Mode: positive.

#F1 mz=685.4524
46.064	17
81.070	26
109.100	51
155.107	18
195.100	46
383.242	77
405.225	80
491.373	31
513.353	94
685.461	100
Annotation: Low-mass fragments fit 81.070 C6H9+, 46.064 C2H8N+. No formula scored well. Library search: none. RT 760 s.

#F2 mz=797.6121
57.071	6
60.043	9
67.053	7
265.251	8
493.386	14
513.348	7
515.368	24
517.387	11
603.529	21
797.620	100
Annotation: Low-mass fragments fit 60.043 C2H6NO+, 57.071 C4H9+. No formula scored well. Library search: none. RT 765 s.

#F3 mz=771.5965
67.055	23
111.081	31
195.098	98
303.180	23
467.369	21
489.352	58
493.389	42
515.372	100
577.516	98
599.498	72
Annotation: Low-mass fragments fit 111.081 C7H11O+, 67.055 C5H7+. No formula scored well. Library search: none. RT 764 s.

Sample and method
Source: Penicillium atrosanguineum
MS platform: 6545 Q-TOF LC/MS
Preparation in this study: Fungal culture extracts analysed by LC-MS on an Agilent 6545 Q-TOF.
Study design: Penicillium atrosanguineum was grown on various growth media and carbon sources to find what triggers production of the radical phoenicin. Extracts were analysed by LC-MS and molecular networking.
Project: Phoenicin switch: Penicillium atrosanguineum on various growth media
